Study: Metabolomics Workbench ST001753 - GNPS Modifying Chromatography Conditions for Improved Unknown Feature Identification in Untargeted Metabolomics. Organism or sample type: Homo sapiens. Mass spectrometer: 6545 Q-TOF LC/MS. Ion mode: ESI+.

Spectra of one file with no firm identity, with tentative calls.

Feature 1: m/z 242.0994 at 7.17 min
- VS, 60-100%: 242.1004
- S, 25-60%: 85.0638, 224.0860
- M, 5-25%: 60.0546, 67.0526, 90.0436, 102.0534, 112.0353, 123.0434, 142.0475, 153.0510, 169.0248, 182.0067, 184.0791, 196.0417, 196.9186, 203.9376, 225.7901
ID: Ion formula probably C9H17NNaO5+.

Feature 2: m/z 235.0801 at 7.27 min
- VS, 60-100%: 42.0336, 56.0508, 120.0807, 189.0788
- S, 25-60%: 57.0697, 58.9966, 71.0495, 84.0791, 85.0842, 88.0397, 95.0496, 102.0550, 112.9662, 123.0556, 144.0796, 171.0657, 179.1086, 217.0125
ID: By mass alone: 123.0556 C6H7N2O+, 102.0550 C4H8NO2+, 95.0496 C6H7O+, 88.0397 C3H6NO2+, 71.0495 C4H7O+, 57.0697 C4H9+, 42.0336 C2H4N+. Formula: undetermined. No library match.

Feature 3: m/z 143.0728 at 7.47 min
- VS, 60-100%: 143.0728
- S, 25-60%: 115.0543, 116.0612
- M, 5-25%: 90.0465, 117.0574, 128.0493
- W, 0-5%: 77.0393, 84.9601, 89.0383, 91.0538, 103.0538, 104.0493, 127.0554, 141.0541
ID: Losses from the precursor: HCN to 116.0612. By mass alone: 128.0493 C9H6N+, 115.0543 C9H7+, 89.0383 C7H5+. Formula: undetermined. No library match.

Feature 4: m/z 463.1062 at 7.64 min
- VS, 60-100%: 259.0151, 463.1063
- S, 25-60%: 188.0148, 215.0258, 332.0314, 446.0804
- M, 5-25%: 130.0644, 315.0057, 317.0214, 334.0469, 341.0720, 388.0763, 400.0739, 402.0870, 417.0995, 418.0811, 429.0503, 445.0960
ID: Losses from the precursor: CH2O2 to 417.0995. By mass alone: 130.0644 C9H8N+. Candidate ion formulas, none certain: C19H25N2NaO6PS+ (89% of fragment height). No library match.

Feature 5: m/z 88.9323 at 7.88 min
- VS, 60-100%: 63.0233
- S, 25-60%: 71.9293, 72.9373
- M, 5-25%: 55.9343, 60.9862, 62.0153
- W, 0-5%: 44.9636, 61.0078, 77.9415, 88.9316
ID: Likely inorganic or metal-containing ion.

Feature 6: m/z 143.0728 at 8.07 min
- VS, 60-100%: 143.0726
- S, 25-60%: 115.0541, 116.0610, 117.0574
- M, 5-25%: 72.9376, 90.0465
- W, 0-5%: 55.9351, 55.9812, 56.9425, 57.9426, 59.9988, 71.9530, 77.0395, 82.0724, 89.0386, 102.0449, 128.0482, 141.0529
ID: Losses from the precursor: HCN to 116.0610. By mass alone: 115.0541 C9H7+, 89.0386 C7H5+. Formula: undetermined. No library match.

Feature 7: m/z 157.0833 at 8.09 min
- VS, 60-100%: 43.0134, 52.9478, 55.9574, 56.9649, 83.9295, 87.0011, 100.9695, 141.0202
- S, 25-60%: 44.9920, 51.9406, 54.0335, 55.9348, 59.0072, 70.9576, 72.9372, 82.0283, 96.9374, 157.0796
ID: By mass alone: 82.0283 C4H4NO+. Formula: undetermined. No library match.

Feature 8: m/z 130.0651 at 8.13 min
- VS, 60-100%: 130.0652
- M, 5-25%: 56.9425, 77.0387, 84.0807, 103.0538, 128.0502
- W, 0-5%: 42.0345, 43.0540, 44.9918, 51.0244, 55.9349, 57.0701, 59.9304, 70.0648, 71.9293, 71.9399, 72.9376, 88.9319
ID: The ion is C9H8N+.

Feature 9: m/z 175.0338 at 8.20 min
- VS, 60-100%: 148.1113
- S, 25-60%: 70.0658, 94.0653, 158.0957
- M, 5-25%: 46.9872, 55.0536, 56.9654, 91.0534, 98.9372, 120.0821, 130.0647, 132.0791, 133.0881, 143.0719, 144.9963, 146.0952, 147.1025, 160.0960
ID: By mass alone: 91.0534 C7H7+. Formula: undetermined. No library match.

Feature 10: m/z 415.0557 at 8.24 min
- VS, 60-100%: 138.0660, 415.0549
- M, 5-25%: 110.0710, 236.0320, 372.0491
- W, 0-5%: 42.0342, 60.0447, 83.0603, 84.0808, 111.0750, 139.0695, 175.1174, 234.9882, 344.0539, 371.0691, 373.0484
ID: Losses from the precursor: HNCO to 372.0491. By mass alone: 138.0660 C6H8N3O+, 110.0710 C5H8N3+. Formula: undetermined. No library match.

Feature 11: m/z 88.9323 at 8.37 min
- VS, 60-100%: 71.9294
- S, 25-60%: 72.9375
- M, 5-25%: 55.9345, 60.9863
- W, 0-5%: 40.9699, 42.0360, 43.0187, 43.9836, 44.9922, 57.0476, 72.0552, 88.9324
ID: Likely inorganic or metal-containing ion.

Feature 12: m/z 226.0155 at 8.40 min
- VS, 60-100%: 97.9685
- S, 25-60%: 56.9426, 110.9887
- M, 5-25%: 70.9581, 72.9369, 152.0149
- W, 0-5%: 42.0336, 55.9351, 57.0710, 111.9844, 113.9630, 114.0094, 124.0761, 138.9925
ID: Likely inorganic or metal-containing ion.

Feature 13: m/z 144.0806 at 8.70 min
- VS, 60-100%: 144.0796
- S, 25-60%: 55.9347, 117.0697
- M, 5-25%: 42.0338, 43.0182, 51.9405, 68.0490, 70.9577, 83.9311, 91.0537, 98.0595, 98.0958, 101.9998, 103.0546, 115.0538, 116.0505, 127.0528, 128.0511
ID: The ion is C10H10N+.

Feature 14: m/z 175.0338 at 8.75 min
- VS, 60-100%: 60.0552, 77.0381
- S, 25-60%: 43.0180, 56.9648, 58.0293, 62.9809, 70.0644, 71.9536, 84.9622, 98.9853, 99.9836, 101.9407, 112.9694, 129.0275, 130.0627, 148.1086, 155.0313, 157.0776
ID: Losses from the precursor: CH2O2 to 129.0275. By mass alone: 58.0293 C2H4NO+, 43.0180 C2H3O+. Formula: undetermined. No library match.

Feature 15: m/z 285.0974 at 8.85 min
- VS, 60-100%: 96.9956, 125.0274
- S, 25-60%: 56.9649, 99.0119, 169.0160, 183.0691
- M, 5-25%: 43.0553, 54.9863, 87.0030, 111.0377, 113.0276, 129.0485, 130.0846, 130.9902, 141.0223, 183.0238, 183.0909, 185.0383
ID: Formula: undetermined. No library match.
